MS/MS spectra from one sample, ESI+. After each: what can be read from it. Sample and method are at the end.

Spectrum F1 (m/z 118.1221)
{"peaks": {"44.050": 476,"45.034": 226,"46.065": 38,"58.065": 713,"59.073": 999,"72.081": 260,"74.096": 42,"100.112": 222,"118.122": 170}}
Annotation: Likely N,N-Diethylethanolamine, CCN(CC)CCO (C6H15NO, [M+H]+). Class: Organonitrogen compounds.
Structure candidates for C6H15NO [M+H]+, most likely first: N,N-Diethylethanolamine, CCN(CC)CCO: 0.80; not listed: 0.20
Fragment ions: 118.122 C6H16NO+ (precursor); 100.112 C6H14N+ (H2O lost); 74.096 C4H12N+ (C2H4O lost); 72.081 C4H10N+ (C2H6O lost); 58.065 C3H8N+ (C3H8O lost); 45.034 C2H5O+ (C4H11N lost); 44.050 C2H6N+ (C4H10O lost)

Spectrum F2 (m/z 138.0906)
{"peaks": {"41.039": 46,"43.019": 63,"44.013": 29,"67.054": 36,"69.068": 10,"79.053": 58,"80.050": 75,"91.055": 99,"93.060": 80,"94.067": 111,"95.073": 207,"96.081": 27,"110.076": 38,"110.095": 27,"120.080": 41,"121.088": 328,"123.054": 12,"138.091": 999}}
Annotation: C8H12NO+; most likely C8H11NO as [M+H]+. No structure assigned.
Structure candidates, most likely first: 2,4,6-Trimethylpyridine 1-oxide, Cc1cc(C)[n+]([O-])c(C)c1 as [M+H]+: 0.25; 1-hydroxy-2,4,5-trimethylpyridin-1-ium, Cc1cc(C)[n+](O)cc1C as [M]+: 0.13; 1-hydroxy-2,3,6-trimethylpyridin-1-ium, Cc1ccc(C)[n+](O)c1C as [M]+: 0.09; 1-hydroxy-2,3,4-trimethylpyridin-1-ium, Cc1cc[n+](O)c(C)c1C as [M]+: 0.07; 2,3,5-trimethyl-1-oxidopyridin-1-ium, Cc1cc(C)c(C)[n+]([O-])c1 as [M+H]+: 0.04; not listed: 0.42
Fragment ions: 138.091 C8H12NO+ (precursor); 120.080 C8H10N+ (H2O lost); 110.095 C7H12N+ (CO lost); 96.081 C6H10N+ (C2H2O lost); 91.055 C7H7+ (CH5NO lost); 80.050 C5H6N+ (C3H6O lost); 79.053 C6H7+ (C2H5NO lost); 67.054 C5H7+ (C3H5NO lost); 44.013 CH2NO+ (C7H10 lost); 43.019 C2H3O+ (C6H9N lost); 41.039 C3H5+ (C5H7NO lost)

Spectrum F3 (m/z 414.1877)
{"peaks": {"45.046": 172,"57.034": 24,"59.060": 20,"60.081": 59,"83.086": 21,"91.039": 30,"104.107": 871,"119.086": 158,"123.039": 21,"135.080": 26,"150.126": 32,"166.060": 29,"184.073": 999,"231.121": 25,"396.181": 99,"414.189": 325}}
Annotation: A weak lead: LPC 8:1;O2, C16H32NO9P, [M+H]+.
Fragment ions: 414.189 C16H33NO9P+ (precursor); 396.181 C16H31NO8P+ (H2O lost); 184.073 C5H15NO4P+; 119.086 C9H11+; 104.107 C5H14NO+; 60.081 C3H10N+

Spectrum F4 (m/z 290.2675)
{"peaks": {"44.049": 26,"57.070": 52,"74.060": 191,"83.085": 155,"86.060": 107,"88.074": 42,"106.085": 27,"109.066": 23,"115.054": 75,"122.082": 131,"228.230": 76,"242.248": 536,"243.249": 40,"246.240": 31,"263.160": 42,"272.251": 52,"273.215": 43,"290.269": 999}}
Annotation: C16H36NO3+; most likely C16H35NO3 as [M+H]+. No structure assigned. Class: Organonitrogen compounds.
Structure candidates for C16H35NO3 [M+H]+, most likely first: N,N-bis(2-hydroxyethyl)dodecan-1-amine oxide, CCCCCCCCCCCC[N+]([O-])(CCO)CCO: 0.49; not listed: 0.51
Fragment ions: 290.269 C16H36NO3+ (precursor); 242.248 C15H32NO+ (CH4O2 lost); 228.230 C14H30NO+ (C2H6O2 lost); 122.082 C4H12NO3+; 109.066 C7H9O+; 106.085 C4H12NO2+; 88.074 C4H10NO+; 86.060 C4H8NO+; 83.085 C6H11+; 74.060 C3H8NO+; 57.070 C4H9+; 44.049 C2H6N+

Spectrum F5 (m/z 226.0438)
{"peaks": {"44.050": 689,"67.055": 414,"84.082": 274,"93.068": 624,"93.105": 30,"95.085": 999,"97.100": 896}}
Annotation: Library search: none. No formula scored well. By mass alone: 44.050 C2H6N+.

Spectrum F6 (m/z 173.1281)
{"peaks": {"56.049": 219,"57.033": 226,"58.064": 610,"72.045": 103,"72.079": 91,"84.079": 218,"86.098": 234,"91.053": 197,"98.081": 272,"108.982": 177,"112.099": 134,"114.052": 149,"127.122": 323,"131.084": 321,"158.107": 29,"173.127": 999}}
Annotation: C8H17N2O2+; most likely C8H16N2O2 as [M+H]+. No structure assigned.
Fragment ions: 173.127 C8H17N2O2+ (precursor); 127.122 C7H15N2+ (CH2O2 lost); 91.053 C7H7+ (CH10N2O2 lost); 86.098 C5H12N+ (C3H5NO2 lost); 84.079 C5H10N+ (C3H7NO2 lost); 72.045 C3H6NO+; 58.064 C3H8N+; 57.033 C3H5O+; 56.049 C3H6N+

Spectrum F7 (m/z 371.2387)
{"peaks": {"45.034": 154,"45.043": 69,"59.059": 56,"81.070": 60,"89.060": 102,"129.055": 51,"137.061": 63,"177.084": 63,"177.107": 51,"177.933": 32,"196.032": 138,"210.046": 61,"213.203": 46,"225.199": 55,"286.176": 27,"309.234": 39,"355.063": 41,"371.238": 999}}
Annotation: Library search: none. No formula scored well. By mass alone: 89.060 C4H9O2+, 81.070 C6H9+, 59.059 C2H7N2+, 45.034 C2H5O+. Possible markers: 89.060 (polyethylene glycol unit).

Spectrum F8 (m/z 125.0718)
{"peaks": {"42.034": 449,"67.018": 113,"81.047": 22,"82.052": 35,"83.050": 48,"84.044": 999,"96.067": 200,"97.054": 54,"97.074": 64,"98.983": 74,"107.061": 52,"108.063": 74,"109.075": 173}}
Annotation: Ion formula probably C6H9N2O+. A better scan would help confirm this.
Fragment ions: 107.061 C6H7N2+ (H2O lost); 84.044 C4H6NO+ (C2H3N lost); 83.050 C5H7O+ (CH2N2 lost); 67.018 C4H3O+ (C2H6N2 lost); 42.034 C2H4N+ (C4H5NO lost)

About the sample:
Source: Homo sapiens
MS platform: 6545 Q-TOF LC/MS
Project: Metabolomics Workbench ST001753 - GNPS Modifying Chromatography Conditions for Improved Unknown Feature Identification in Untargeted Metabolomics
